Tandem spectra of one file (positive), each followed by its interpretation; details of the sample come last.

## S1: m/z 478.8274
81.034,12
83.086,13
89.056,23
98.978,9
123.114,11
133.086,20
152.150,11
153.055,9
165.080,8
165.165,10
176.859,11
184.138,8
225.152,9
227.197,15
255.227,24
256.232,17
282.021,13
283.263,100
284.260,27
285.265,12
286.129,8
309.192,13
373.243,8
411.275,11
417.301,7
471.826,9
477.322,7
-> By mass alone: 153.055 C8H9O3+, 83.086 C6H11+, 81.034 C5H5O+. Retention 7.4 min.

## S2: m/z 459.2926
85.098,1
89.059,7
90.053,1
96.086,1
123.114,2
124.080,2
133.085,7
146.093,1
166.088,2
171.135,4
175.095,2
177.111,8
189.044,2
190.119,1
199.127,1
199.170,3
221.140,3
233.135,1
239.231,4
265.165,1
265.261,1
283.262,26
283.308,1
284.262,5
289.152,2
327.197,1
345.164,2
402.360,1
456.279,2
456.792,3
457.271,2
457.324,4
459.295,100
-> Best ion formula, uncertain: C24H43O8+. This scan alone may not settle the call. Retention 7.4 min.
Annotated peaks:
  459.295: C24H43O8+ precursor
  327.197: C21H27O3+ loss of C3H16O5
  283.262: C18H35O2+ loss of C6H8O6
  265.165: C12H25O6+ loss of C12H18O2
  199.170: C12H23O2+
  177.111: C8H17O4+
  89.059: C4H9O2+

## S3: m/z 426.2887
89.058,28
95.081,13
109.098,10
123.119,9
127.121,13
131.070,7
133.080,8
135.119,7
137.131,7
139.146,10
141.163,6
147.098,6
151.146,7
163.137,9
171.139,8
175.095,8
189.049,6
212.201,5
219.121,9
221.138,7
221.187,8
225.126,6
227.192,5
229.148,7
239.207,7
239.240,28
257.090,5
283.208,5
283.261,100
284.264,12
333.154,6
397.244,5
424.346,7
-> By mass alone: 141.163 C10H21+, 131.070 C6H11O3+. Retention 7.4 min.

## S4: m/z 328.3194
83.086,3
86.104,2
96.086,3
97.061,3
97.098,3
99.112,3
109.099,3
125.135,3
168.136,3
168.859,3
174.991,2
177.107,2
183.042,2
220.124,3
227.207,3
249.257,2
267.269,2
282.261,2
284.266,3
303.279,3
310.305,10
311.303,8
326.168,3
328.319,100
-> The ion is C20H42NO2+. This scan alone may not settle the call. Retention 7.4 min.

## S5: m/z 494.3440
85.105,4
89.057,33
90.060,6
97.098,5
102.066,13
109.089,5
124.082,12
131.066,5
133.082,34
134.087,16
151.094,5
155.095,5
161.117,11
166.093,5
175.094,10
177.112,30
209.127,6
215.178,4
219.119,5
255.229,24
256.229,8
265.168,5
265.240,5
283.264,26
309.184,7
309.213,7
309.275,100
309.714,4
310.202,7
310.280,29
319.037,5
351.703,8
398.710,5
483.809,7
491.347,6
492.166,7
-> Best ion formula, uncertain: C28H48NO6+. This scan alone may not settle the call. Some main peaks are unassigned, so the spectrum may be mixed. Retention 7.5 min.

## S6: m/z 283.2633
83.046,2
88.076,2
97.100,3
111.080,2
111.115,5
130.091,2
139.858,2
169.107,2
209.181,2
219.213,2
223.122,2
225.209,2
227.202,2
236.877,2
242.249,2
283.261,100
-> The ion is C18H35O2+. This scan alone may not settle the call. Retention 7.5 min.

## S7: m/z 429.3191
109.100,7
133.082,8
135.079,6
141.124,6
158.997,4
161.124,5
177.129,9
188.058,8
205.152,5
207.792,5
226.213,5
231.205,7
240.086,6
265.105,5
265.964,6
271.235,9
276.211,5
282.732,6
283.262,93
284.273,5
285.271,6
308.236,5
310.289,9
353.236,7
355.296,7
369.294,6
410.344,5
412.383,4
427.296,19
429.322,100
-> Best ion formula, uncertain: C24H45O6+. This scan alone may not settle the call. Retention 7.5 min.
Annotated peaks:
  429.322: C24H45O6+ precursor
  283.262: C18H35O2+ loss of C6H10O4

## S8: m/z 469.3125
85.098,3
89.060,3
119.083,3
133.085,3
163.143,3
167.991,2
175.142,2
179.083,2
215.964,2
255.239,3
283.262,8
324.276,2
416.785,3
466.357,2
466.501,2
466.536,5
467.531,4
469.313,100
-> Best ion formula, uncertain: C24H46NaO7+. This ion alone may not settle the call. Retention 7.6 min.

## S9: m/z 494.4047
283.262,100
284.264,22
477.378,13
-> The ion is C26H56NO7+. Some main peaks are unassigned, so the spectrum may be mixed. Retention 7.6 min.

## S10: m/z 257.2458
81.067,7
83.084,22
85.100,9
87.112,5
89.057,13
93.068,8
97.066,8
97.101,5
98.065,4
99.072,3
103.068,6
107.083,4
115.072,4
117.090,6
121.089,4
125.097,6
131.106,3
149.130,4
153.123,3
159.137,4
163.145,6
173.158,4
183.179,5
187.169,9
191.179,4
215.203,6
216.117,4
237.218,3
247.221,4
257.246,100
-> Best ion formula, uncertain: C16H33O2+. This scan alone may not settle the call. Retention 7.6 min.

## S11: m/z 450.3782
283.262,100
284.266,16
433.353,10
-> The ion is C24H52NO6+. Some main peaks are unassigned, so the spectrum may be mixed. Retention 7.6 min.

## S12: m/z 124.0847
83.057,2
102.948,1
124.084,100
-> Best ion formula, uncertain: C4H11N3Na+. This scan alone may not settle the call. Retention 7.7 min.
Annotated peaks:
  124.084: C4H11N3Na+ precursor
  83.057: C2H8N2Na+ loss of C2H3N
Structure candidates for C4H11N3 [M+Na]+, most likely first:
  2-propylguanidine, CCCN=C(N)N (0.21)
  none of these (0.79)

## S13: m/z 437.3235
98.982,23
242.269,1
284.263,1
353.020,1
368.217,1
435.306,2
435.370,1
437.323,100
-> Best ion formula, uncertain: C24H46NaO5+. This ion alone may not settle the call. Retention 7.7 min.

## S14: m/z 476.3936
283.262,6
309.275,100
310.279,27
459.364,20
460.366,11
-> The ion is C26H54NO6+. Some main peaks are unassigned, so the spectrum may be mixed. Retention 7.7 min.

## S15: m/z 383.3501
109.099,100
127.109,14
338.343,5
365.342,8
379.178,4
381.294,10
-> The ion is C24H47O3+. This scan alone may not settle the call. Some main peaks are unassigned, so the spectrum may be mixed. Retention 7.8 min.

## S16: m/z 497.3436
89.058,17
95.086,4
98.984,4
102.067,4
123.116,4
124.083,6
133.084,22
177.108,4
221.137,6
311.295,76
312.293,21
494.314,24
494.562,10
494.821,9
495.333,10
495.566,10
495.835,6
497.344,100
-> Best ion formula, uncertain: C26H50NaO7+. This ion alone may not settle the call. Retention 7.9 min.

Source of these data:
Source: Homo sapiens
Instrument: maXis impact HD
Preparation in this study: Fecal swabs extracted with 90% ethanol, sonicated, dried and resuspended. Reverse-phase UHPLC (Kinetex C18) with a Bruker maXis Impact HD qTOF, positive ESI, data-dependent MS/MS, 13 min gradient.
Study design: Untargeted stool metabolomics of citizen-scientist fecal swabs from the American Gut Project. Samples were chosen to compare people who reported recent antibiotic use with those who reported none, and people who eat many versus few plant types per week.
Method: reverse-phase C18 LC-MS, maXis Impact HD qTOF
Material: stool (fecal swab)
Extract: 90% ethanol-water
Study: American Gut Phase 1 - Metabolomics
